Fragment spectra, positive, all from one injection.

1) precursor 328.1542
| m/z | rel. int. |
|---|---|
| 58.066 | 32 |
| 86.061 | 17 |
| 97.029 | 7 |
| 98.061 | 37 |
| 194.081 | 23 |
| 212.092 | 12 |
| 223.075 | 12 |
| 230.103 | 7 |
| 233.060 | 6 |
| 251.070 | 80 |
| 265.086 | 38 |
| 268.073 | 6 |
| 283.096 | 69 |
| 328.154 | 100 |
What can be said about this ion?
Precursor loses C2H7N to 283.096. Main product ions: 283.096 C17H15O4+, 265.086 C17H13O3+, 251.070 C16H11O3+, 194.081 C10H12NO3+, 98.061 C5H8NO+, 58.066 C3H8N+. C19H22NO4+; most likely C19H22NO4 as [M]+. No structure assigned. Energy setting: 27.5.

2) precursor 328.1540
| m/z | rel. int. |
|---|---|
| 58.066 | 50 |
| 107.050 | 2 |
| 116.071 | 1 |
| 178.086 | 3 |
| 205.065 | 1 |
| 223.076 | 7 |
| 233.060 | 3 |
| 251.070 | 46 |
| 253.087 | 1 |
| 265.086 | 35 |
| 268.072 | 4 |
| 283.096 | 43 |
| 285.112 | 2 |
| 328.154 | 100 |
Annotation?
Precursor loses C2H7N to 283.096. Peaks explained: 283.096 C17H15O4+, 265.086 C17H13O3+, 251.070 C16H11O3+, 223.076 C15H11O2+, 178.086 C10H12NO2+, 58.066 C3H8N+. C19H22NO4+; most likely C19H22NO4 as [M]+. No structure assigned. Energy setting: 27.5.

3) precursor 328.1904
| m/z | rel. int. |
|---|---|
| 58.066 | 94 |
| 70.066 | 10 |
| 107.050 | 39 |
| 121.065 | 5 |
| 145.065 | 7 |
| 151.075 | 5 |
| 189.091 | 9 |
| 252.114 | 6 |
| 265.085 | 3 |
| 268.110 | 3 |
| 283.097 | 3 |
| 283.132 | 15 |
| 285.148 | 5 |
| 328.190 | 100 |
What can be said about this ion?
Precursor loses C2H7N to 283.132. Assigned ions: 107.050 C7H7O+, 58.066 C3H8N+. [M]+ of C20H26NO3; a weak lead is COc1ccc(CC2c3cc(O)c(OC)cc3CC[N+]2(C)C)cc1 or something close to it. Energy setting: 27.5.

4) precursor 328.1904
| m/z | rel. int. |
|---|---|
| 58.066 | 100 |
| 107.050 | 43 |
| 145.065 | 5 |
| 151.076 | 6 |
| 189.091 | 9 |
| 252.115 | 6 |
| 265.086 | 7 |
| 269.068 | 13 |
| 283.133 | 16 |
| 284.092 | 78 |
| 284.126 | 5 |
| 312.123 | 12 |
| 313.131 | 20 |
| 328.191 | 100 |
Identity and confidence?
Precursor loses C2H7N to 283.133. Low-mass fragments fit 107.050 C7H7O+. Energy setting: 27.5.

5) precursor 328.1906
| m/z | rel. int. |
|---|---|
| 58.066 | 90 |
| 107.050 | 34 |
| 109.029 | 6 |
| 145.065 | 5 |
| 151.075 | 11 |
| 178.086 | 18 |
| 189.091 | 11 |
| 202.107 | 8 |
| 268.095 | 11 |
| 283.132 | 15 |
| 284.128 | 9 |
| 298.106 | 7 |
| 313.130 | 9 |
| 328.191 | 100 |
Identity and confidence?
Precursor loses C2H7N to 283.132. Main product ions: 107.050 C7H7O+, 58.066 C3H8N+. [M]+ of C20H26NO3; a weak lead is COc1ccc(CC2c3cc(O)c(OC)cc3CC[N+]2(C)C)cc1 or something close to it. Class: Isoquinolines and derivatives. Energy setting: 27.5.

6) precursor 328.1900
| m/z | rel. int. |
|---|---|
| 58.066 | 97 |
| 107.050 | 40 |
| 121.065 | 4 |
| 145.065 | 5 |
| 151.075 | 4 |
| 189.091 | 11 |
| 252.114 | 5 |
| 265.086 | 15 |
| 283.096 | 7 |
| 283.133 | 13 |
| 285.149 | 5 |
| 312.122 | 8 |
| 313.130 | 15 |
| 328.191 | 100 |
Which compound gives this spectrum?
Precursor loses C2H7N to 283.133. Fragment formulas: 283.133 C18H19O3+, 189.091 C12H13O2+, 107.050 C7H7O+, 58.066 C3H8N+. [M]+ of C20H26NO3; a weak lead is COc1ccc(CC2c3cc(O)c(OC)cc3CC[N+]2(C)C)cc1 or something close to it. Class: Isoquinolines and derivatives. Energy setting: 27.5.

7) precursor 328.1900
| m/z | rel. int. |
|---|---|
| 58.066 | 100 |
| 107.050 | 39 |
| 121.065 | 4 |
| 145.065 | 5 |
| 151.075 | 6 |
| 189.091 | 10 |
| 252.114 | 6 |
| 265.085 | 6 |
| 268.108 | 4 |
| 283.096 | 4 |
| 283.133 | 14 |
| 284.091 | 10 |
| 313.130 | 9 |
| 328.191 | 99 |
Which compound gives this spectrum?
Precursor loses C2H7N to 283.133. Assigned ions: 283.133 C18H19O3+, 107.050 C7H7O+, 58.066 C3H8N+. [M]+ of C20H26NO3; a weak lead is COc1ccc(CC2c3cc(O)c(OC)cc3CC[N+]2(C)C)cc1 or something close to it. Class: Isoquinolines and derivatives. Energy setting: 27.5.

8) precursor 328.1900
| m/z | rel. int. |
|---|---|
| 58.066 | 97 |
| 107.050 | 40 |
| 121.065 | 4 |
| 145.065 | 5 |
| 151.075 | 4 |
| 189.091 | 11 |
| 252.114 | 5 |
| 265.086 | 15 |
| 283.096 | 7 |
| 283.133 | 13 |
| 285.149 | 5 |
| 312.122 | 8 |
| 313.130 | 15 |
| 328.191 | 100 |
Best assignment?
Precursor loses C2H7N to 283.133. Main product ions: 283.133 C18H19O3+, 107.050 C7H7O+, 58.066 C3H8N+. [M]+ of C20H26NO3; a weak lead is COc1ccc(CC2c3cc(O)c(OC)cc3CC[N+]2(C)C)cc1 or something close to it. Energy setting: 27.5.

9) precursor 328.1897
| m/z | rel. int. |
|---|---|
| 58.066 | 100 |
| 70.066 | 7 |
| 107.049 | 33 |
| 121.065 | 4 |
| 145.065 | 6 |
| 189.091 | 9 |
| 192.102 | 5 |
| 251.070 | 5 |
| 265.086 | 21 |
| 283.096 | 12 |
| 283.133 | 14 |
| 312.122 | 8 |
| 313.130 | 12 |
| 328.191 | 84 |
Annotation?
Precursor loses C2H7N to 283.133. Peaks explained: 283.133 C18H19O3+, 189.091 C12H13O2+, 145.065 C10H9O+, 107.049 C7H7O+, 70.066 C4H8N+, 58.066 C3H8N+. [M]+ of C20H26NO3; a weak lead is COc1ccc(CC2c3cc(O)c(OC)cc3CC[N+]2(C)C)cc1 or something close to it. Class: Isoquinolines and derivatives. Energy setting: 27.5.

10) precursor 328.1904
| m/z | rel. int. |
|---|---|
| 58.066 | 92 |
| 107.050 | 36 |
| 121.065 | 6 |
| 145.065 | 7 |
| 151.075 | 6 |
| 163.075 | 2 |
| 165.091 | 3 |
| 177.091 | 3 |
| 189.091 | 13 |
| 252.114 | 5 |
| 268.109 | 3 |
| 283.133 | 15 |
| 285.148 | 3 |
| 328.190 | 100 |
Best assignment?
Precursor loses C2H7N to 283.133. Fragment formulas: 283.133 C18H19O3+, 189.091 C12H13O2+, 107.050 C7H7O+, 58.066 C3H8N+. [M]+ of C20H26NO3; a weak lead is COc1ccc(CC2c3cc(O)c(OC)cc3CC[N+]2(C)C)cc1 or something close to it. Energy setting: 27.5.

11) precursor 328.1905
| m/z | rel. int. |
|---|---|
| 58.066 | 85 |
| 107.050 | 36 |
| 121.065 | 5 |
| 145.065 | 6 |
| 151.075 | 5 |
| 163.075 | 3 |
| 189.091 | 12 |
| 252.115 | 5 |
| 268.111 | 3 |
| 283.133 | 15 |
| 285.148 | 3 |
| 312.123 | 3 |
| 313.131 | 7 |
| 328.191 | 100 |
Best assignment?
Precursor loses C2H7N to 283.133. Fragments: 107.050 C7H7O+, 58.066 C3H8N+. [M]+ of C20H26NO3; a weak lead is COc1ccc(CC2c3cc(O)c(OC)cc3CC[N+]2(C)C)cc1 or something close to it. Energy setting: 27.5.

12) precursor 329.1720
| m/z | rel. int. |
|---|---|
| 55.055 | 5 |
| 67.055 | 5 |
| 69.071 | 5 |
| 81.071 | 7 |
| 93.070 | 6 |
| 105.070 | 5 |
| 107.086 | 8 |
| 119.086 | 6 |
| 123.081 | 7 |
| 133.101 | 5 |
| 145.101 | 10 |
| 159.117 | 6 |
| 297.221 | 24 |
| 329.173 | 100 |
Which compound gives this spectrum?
Tentative composition C18H26NaO4+. The call may need more than this one scan. Energy setting: 27.5.

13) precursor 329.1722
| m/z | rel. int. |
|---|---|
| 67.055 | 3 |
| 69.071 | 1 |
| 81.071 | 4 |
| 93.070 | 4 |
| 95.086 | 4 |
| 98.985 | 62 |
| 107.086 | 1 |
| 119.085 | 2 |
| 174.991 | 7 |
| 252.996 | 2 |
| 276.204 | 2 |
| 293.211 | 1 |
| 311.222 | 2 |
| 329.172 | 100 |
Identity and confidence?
Low-mass fragments fit 95.086 C7H11+, 93.070 C7H9+, 81.071 C6H9+. Candidate ion formulas, none certain: C13H30O7P+, score 0.26. Energy setting: 27.5.

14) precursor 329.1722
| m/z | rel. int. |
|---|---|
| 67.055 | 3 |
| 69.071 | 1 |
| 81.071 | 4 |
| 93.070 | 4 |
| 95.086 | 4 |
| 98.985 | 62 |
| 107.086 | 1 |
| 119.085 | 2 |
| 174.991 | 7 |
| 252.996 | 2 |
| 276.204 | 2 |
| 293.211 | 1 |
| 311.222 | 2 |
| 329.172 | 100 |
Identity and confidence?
Low-mass fragments fit 95.086 C7H11+, 93.070 C7H9+, 81.071 C6H9+. Candidate ion formulas, none certain: C13H30O7P+, score 0.26. Energy setting: 27.5.

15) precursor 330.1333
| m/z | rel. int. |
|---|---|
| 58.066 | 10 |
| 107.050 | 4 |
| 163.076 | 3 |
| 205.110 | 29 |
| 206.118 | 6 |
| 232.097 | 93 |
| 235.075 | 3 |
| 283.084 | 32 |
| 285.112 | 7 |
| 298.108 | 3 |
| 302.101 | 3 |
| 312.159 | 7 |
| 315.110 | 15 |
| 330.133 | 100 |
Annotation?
Fragments: 285.112 C17H17O4+, 232.097 C13H14NO3+, 58.066 C3H8N+. Tentative composition C18H20NO5+. Energy setting: 27.5.

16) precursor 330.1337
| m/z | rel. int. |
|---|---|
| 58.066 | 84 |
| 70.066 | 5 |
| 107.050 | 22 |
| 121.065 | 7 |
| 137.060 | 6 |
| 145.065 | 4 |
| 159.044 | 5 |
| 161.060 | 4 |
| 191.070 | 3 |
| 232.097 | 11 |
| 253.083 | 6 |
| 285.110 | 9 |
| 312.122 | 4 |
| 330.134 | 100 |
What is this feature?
Assigned ions: 232.097 C13H14NO3+, 137.060 C8H9O2+, 121.065 C8H9O+, 107.050 C7H7O+, 70.066 C4H8N+, 58.066 C3H8N+. Tentative composition C18H20NO5+. Energy setting: 27.5.

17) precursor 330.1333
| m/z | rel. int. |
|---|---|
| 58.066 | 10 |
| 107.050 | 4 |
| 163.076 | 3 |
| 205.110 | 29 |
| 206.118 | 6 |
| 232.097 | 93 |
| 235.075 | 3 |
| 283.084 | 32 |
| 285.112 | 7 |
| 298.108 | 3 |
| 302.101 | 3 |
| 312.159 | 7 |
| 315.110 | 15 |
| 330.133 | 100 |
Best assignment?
Assigned ions: 285.112 C17H17O4+, 232.097 C13H14NO3+, 206.118 C12H16NO2+, 107.050 C7H7O+, 58.066 C3H8N+. Tentative composition C18H20NO5+. Energy setting: 27.5.

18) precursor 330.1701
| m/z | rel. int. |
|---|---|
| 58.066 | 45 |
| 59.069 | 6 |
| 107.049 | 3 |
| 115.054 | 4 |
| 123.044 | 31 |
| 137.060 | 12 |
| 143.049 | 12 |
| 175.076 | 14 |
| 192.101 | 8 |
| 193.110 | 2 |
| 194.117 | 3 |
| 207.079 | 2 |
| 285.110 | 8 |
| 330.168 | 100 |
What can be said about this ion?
Low-mass fragments fit 123.044 C7H7O2+, 115.054 C9H7+, 107.049 C7H7O+. Energy setting: 27.5.

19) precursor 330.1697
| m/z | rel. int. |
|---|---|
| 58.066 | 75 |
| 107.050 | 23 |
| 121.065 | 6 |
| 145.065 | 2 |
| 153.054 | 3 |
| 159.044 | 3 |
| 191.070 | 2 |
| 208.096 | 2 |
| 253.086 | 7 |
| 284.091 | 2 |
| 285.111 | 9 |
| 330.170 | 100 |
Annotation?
Low-mass fragments fit 121.065 C8H9O+, 107.050 C7H7O+. Energy setting: 27.5.

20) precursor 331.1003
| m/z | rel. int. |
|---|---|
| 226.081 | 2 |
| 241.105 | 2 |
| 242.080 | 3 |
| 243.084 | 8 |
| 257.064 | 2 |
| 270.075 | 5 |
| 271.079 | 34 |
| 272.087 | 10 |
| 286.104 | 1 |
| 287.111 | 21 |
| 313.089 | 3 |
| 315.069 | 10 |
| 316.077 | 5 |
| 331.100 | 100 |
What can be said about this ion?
Precursor loses CO2 to 287.111, C2H4O2 to 271.079. Candidate ion formulas, none certain: C12H20NaO9+, score 0.49; C18H19O4S+, score 0.34. Energy setting: 27.5.

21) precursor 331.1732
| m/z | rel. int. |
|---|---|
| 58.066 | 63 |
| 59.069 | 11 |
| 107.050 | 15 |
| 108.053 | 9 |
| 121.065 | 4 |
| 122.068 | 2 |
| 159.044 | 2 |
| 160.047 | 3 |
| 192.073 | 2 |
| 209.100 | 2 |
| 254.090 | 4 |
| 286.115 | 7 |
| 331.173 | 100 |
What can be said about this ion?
Precursor loses C2H7N to 286.115. Low-mass fragments fit 121.065 C8H9O+, 107.050 C7H7O+. Energy setting: 27.5.

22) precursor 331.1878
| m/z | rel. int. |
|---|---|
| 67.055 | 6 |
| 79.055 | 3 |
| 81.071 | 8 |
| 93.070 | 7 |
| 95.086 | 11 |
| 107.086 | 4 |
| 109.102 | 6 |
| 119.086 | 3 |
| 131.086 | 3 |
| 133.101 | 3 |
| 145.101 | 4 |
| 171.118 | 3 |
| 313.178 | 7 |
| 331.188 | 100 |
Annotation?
Precursor loses H2O to 313.178. Low-mass fragments fit 95.086 C7H11+, 93.070 C7H9+, 81.071 C6H9+. Candidate ion formulas, none certain: C18H28NaO4+, score 0.19. Energy setting: 27.5.

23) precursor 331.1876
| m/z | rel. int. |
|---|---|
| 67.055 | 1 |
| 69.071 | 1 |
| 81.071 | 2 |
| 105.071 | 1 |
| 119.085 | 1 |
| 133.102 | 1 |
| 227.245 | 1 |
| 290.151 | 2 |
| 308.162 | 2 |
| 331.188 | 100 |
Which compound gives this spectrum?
Assigned ions: 133.102 C10H13+, 119.085 C9H11+, 105.071 C8H9+, 81.071 C6H9+, 69.071 C5H9+, 67.055 C5H7+. Tentative composition C18H28NaO4+. Energy setting: 27.5.

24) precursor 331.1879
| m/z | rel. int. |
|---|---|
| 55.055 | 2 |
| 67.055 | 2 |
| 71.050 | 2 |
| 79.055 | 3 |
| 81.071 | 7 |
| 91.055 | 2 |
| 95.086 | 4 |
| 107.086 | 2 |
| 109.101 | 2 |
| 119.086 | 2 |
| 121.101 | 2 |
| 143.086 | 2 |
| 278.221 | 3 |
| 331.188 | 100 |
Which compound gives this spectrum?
Tentative composition C18H28NaO4+. Energy setting: 27.5.
Possible structures for C18H28O4 [M+Na]+ (probability): 5-O-Methylembelin, CCCCCCCCCCCC1=C(O)C(=O)C=C(OC)C1=O (0.32); other (0.68)

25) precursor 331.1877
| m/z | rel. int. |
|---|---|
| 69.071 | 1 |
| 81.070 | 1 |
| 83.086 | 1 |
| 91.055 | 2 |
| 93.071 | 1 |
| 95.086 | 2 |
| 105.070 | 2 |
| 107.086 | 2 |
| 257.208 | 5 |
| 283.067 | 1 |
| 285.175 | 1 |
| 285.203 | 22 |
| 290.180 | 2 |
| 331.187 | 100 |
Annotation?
Low-mass fragments fit 105.070 C8H9+, 95.086 C7H11+, 91.055 C7H7+. Energy setting: 27.5.

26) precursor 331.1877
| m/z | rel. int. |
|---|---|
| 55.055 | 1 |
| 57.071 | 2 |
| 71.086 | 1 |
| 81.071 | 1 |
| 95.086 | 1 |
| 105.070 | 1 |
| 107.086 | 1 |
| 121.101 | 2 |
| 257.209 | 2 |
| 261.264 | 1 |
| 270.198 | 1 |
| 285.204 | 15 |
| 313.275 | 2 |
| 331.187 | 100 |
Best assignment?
Fragment formulas: 121.101 C9H13+, 71.086 C5H11+, 57.071 C4H9+. C18H28NaO4+; most likely C18H28O4 as [M+Na]+. No structure assigned. Energy setting: 27.5.

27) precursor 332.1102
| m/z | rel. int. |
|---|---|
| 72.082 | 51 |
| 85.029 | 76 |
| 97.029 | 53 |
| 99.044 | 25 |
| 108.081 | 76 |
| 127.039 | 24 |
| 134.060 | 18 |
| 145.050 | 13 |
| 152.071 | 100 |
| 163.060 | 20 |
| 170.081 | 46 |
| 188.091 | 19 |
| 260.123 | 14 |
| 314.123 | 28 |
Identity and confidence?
Low-mass fragments fit 152.071 C8H10NO2+, 108.081 C7H10N+, 85.029 C4H5O2+. Candidate ion formulas, none certain: C15H19NNaO6+, score 0.13. Energy setting: 27.5.

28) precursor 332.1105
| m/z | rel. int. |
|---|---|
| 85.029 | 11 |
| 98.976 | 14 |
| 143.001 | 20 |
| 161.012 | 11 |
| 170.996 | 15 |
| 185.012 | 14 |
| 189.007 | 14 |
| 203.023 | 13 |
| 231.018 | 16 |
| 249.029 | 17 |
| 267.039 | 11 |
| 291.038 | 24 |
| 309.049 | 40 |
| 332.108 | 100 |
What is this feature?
Low-mass fragments fit 85.029 C4H5O2+. Energy setting: 27.5.

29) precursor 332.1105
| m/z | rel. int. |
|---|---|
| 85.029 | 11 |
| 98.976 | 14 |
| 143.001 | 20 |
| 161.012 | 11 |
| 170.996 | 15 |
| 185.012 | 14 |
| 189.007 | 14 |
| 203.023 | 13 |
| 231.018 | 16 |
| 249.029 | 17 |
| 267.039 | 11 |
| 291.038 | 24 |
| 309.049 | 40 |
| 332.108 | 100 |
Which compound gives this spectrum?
Low-mass fragments fit 85.029 C4H5O2+. Energy setting: 27.5.

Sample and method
Organism listed for the study: Coptis chinensis
Mass spectrometer: Q Exactive
Study: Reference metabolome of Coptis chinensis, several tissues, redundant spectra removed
